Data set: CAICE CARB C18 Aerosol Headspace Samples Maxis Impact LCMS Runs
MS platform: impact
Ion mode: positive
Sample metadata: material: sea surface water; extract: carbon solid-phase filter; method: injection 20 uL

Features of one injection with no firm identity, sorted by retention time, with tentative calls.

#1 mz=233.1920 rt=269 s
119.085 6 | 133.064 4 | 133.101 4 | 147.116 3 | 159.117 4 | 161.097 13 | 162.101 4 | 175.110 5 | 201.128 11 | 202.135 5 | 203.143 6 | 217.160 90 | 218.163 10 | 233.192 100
Ion C16H25O+, likely [M+H]+ of C16H24O; structure open. (p = 0.79).
Possible structures for C16H24O [M+H]+ (probability): 1-(3,5-ditert-butylphenyl)ethanone, CC(=O)c1cc(C(C)(C)C)cc(C(C)(C)C)c1, p=0.10 | something else, p=0.90
Assigned peaks: 119.085 C9H11+ | 133.064 C9H9O+ | 133.101 C10H13+ | 159.117 C12H15+ loss of C4H10O | 161.097 C11H13O+ loss of C5H12 | 175.110 C12H15O+ loss of C4H10 | 203.143 C14H19O+ loss of C2H6 | 217.160 C15H21O+ loss of CH4 | 233.192 C16H25O+ (precursor)

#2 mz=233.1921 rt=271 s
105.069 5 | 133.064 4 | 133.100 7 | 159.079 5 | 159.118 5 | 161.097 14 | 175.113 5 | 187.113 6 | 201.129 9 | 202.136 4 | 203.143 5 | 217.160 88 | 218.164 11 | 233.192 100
Ion C16H25O+, likely [M+H]+ of C16H24O; structure open. (p = 0.79).
Possible structures for C16H24O [M+H]+ (probability): 1-(3,5-ditert-butylphenyl)ethanone, CC(=O)c1cc(C(C)(C)C)cc(C(C)(C)C)c1, p=0.10 | something else, p=0.90
Assigned peaks: 105.069 C8H9+ | 133.064 C9H9O+ | 133.100 C10H13+ | 159.118 C12H15+ loss of C4H10O | 161.097 C11H13O+ loss of C5H12 | 175.113 C12H15O+ loss of C4H10 | 203.143 C14H19O+ loss of C2H6 | 217.160 C15H21O+ loss of CH4 | 233.192 C16H25O+ (precursor)

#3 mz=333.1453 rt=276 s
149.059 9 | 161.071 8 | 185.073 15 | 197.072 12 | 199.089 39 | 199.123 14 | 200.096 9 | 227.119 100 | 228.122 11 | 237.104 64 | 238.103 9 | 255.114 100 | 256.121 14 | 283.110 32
Ion formula probably C17H21N2O5+. The call may need more than this one scan. (p = 0.68).
Assigned peaks: 149.059 C9H9O2+ | 161.071 C9H9N2O+ | 185.073 C11H9N2O+ | 197.072 C12H9N2O+ | 199.089 C12H11N2O+ | 199.123 C13H15N2+ | 227.119 C14H15N2O+ | 237.104 C15H13N2O+ loss of C2H8O4 | 255.114 C15H15N2O2+ loss of C2H6O3 | 283.110 C16H15N2O3+ loss of CH6O2

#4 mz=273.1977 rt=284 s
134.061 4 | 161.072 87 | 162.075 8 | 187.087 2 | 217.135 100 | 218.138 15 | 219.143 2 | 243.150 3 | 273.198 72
Neutral losses: C4H8 to 217.135. Formula candidates: C17H25N2O+, score 0.20. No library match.

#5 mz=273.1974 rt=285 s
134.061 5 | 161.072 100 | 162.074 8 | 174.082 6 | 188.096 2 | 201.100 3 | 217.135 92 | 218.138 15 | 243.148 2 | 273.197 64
Neutral losses: C4H8 to 217.135. Formula candidates: C17H25N2O+, score 0.15. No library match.

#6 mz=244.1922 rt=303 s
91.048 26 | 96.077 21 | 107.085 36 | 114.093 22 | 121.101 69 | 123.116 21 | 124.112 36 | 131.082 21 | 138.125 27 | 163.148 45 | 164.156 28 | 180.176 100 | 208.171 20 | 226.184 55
Ion formula probably C13H26NO3+. (p = 0.58).
Assigned peaks: 107.085 C8H11+ | 114.093 C6H12NO+ | 121.101 C9H13+ | 123.116 C9H15+ | 124.112 C8H14N+ | 163.148 C12H19+ loss of CH7NO3 | 180.176 C12H22N+ loss of CH2O2 + H2O | 208.171 C13H22NO+ loss of 2 H2O

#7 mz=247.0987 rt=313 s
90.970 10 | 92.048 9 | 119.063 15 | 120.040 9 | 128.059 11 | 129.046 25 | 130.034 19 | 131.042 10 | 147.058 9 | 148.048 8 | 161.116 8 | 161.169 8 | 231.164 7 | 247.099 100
Ion formula probably C15H11N4+. A better scan would help confirm this.

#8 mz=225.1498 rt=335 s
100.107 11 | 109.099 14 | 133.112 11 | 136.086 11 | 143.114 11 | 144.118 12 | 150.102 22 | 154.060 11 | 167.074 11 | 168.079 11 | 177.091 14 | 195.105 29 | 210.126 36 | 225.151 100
Ion formula probably C13H21O3+. A better scan would help confirm this.

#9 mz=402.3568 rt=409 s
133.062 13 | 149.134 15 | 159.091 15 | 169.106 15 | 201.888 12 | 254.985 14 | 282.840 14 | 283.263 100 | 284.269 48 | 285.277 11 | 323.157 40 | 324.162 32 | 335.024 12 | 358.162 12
Ion formula probably C23H48NO4+. Some main peaks are unassigned, so the spectrum may be mixed.

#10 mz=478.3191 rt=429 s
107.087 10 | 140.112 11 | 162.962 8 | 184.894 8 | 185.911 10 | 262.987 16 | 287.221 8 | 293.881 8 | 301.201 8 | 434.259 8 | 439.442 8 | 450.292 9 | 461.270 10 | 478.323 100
Neutral losses: C2H4 to 450.292. By mass alone: 107.087 C8H11+. No confident formula. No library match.

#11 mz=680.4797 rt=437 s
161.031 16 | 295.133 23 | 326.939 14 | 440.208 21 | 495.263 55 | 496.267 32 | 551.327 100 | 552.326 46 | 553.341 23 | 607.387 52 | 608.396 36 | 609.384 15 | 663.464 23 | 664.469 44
Ion formula probably C42H67NO4P+. A better scan would help confirm this.

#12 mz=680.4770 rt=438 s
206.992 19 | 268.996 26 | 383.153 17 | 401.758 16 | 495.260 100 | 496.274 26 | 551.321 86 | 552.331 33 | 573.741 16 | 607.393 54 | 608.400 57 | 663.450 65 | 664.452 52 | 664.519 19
Ion formula probably C42H67NO4P+. A better scan would help confirm this.

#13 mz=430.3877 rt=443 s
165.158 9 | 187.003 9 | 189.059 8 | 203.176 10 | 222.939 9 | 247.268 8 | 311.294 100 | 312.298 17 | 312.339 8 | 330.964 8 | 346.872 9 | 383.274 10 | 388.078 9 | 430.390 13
Ion formula probably C25H52NO4+. (p = 0.58).
Assigned peaks: 311.294 C20H39O2+ | 430.390 C25H52NO4+ (precursor)

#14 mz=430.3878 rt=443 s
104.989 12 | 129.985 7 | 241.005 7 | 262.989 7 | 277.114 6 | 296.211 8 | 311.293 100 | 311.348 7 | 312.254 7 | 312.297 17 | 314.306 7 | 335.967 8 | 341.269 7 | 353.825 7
Ion formula probably C25H52NO4+. (p = 0.80).
Assigned peaks: 311.293 C20H39O2+ | 314.306 C19H40NO2+

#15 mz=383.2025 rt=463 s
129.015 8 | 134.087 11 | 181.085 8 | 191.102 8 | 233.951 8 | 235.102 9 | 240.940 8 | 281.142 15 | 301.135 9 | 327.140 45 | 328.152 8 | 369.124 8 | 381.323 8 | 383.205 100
[M+Na]+ of C18H32O7; best candidate, uncertain: Tributyl citrate, CCCCOC(=O)CC(O)(CC(=O)OCCCC)C(=O)OCCCC.

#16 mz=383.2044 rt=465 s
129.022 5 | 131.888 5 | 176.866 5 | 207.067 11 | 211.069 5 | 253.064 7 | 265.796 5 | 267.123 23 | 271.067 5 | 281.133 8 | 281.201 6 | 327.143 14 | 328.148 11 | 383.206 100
[M+Na]+ of C18H32O7; best candidate, uncertain: Tributyl citrate, CCCCOC(=O)CC(O)(CC(=O)OCCCC)C(=O)OCCCC.

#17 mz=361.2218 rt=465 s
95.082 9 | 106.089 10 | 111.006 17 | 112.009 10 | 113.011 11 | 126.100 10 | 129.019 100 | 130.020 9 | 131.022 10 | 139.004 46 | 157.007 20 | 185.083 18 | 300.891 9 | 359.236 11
[M+H]+ of C18H32O7; best candidate, uncertain: Tributyl citrate, CCCCOC(=O)CC(O)(CC(=O)OCCCC)C(=O)OCCCC. Likely class: Carboxylic acids and derivatives. (p = 0.57).
Possible structures for C18H32O7 [M+H]+ (probability): Tributyl citrate, CCCCOC(=O)CC(O)(CC(=O)OCCCC)C(=O)OCCCC, p=0.57 | CCCCOC(=O)CC(O)(CC(=O)OCC(C)C)C(=O)OCCCC, p=0.12 | tris(2-methylpropyl) 2-hydroxypropane-1,2,3-tricarboxylate, CC(C)COC(=O)CC(O)(CC(=O)OCC(C)C)C(=O)OCC(C)C, p=0.10 | something else, p=0.21
Assigned peaks: 129.019 C5H5O4+

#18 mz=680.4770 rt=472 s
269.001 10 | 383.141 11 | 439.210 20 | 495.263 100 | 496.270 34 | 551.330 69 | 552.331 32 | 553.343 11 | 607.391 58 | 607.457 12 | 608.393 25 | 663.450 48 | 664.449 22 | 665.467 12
Ion formula probably C42H67NO4P+. Likely class: Organic phosphoric acids and derivatives. A better scan would help confirm this. (p = 0.82).
Assigned peaks: 383.141 C22H24O4P+ | 495.263 C30H40O4P+ | 551.330 C34H48O4P+ | 553.343 C34H50O4P+ | 607.391 C38H56O4P+ loss of C4H11N | 663.450 C42H64O4P+ loss of NH3 | 664.449 C41H63NO4P+ loss of CH4

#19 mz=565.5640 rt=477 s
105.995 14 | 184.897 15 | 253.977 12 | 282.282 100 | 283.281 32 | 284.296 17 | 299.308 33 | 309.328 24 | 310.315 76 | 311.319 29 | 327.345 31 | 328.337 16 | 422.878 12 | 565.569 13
Ion formula probably C36H73N2O2+. The call may need more than this one scan. Some main peaks are unassigned, so the spectrum may be mixed.

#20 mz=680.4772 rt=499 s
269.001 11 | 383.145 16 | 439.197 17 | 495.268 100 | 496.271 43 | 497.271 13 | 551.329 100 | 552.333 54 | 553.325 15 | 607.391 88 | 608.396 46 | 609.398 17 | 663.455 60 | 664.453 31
Ion formula probably C42H67NO4P+. Likely class: Organic phosphoric acids and derivatives. (p = 0.86).
Assigned peaks: 383.145 C22H24O4P+ | 495.268 C30H40O4P+ | 551.329 C34H48O4P+ | 607.391 C38H56O4P+ loss of C4H11N | 663.455 C42H64O4P+ loss of NH3 | 664.453 C41H63NO4P+ loss of CH4

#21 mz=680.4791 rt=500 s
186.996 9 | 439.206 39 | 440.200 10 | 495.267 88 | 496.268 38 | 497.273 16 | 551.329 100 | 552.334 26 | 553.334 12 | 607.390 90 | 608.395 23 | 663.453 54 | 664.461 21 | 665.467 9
Likely Tris(2,4-di-tert-butylphenyl)phosphate, CC(C)(C)c1ccc(OP(=O)(Oc2ccc(C(C)(C)C)cc2C(C)(C)C)Oc2ccc(C(C)(C)C)cc2C(C)(C)C)c(C(C)(C)C)c1 or a close isomer (C42H63O4P, [M+NH4]+). Likely class: Organic phosphoric acids and derivatives. (p = 0.82).
Possible structures for C42H63O4P [M+NH4]+ (probability): Tris(2,4-di-tert-butylphenyl)phosphate, CC(C)(C)c1ccc(OP(=O)(Oc2ccc(C(C)(C)C)cc2C(C)(C)C)Oc2ccc(C(C)(C)C)cc2C(C)(C)C)c(C(C)(C)C)c1, p=0.41 | something else, p=0.59
Assigned peaks: 439.206 C26H32O4P+ | 440.200 C25H31NO4P+ | 495.267 C30H40O4P+ | 551.329 C34H48O4P+ | 607.390 C38H56O4P+ loss of C4H11N | 663.453 C42H64O4P+ loss of NH3

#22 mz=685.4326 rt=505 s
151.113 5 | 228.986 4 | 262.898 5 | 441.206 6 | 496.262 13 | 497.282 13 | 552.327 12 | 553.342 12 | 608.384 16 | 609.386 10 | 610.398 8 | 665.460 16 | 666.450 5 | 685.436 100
Ion formula probably C42H63NaO4P+. This ion alone may not settle the call.

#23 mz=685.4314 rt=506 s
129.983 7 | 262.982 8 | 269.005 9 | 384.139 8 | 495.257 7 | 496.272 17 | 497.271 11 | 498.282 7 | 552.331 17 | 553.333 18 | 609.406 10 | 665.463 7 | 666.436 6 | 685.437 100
Ion formula C42H63NaO4P+; adduct and structure open. This ion alone may not settle the call.

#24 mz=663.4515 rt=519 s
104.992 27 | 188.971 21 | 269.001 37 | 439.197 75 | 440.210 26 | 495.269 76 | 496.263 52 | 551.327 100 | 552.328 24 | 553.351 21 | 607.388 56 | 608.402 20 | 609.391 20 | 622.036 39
Ion C42H64O4P+, likely [M+H]+ of C42H63O4P; structure open. Some main peaks are unassigned, so the spectrum may be mixed.

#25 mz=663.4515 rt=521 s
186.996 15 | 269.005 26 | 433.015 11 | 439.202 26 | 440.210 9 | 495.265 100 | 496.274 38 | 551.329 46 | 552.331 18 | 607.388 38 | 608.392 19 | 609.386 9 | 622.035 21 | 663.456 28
Ion C42H64O4P+, likely [M+H]+ of C42H63O4P; structure open. Likely class: Organic phosphoric acids and derivatives. (p = 0.82).
Possible structures for C42H63O4P [M+H]+ (probability): Tris(2,4-di-tert-butylphenyl)phosphate, CC(C)(C)c1ccc(OP(=O)(Oc2ccc(C(C)(C)C)cc2C(C)(C)C)Oc2ccc(C(C)(C)C)cc2C(C)(C)C)c(C(C)(C)C)c1, p=0.41 | tris(2,6-ditert-butylphenyl) phosphate, CC(C)(C)c1cccc(C(C)(C)C)c1OP(=O)(Oc1c(C(C)(C)C)cccc1C(C)(C)C)Oc1c(C(C)(C)C)cccc1C(C)(C)C, p=0.06 | tris(2,5-ditert-butylphenyl) phosphate, CC(C)(C)c1ccc(C(C)(C)C)c(OP(=O)(Oc2cc(C(C)(C)C)ccc2C(C)(C)C)Oc2cc(C(C)(C)C)ccc2C(C)(C)C)c1, p=0.05 | tris(2,3-ditert-butylphenyl) phosphate, CC(C)(C)c1cccc(OP(=O)(Oc2cccc(C(C)(C)C)c2C(C)(C)C)Oc2cccc(C(C)(C)C)c2C(C)(C)C)c1C(C)(C)C, p=0.05 | CC(C)(C)c1cc(OP(=O)(Oc2ccc(C(C)(C)C)cc2C(C)(C)C)Oc2ccc(C(C)(C)C)cc2C(C)(C)C)cc(C(C)(C)C)c1, p=0.04 | something else, p=0.39
Assigned peaks: 439.202 C26H32O4P+ | 495.265 C30H40O4P+ | 551.329 C34H48O4P+ | 607.388 C38H56O4P+ loss of C4H8 | 663.456 C42H64O4P+ (precursor)

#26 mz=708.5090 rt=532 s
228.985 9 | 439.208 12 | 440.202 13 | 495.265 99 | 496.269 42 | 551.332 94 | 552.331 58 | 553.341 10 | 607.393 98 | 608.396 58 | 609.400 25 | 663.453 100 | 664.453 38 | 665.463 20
Neutral losses: C2H7N to 663.453. Formula candidates: C37H75NO9P+, score 0.09. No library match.

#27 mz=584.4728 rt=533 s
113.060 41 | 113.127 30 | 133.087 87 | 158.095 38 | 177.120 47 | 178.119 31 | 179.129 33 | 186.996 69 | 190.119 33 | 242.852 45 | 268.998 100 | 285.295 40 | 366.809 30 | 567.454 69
Ion formula probably C30H66NO9+. A better scan would help confirm this.

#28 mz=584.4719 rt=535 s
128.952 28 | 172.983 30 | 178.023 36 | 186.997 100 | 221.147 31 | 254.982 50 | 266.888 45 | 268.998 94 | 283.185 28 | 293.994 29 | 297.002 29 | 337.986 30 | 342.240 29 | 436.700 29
Ion formula probably C30H66NO9+. A better scan would help confirm this. Some main peaks are unassigned, so the spectrum may be mixed.

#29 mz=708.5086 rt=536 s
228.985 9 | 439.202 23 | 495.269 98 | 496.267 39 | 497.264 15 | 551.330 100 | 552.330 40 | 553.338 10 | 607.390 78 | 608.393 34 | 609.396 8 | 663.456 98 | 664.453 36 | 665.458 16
Neutral losses: C2H7N to 663.456. Formula candidates: C37H75NO9P+, score 0.09. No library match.
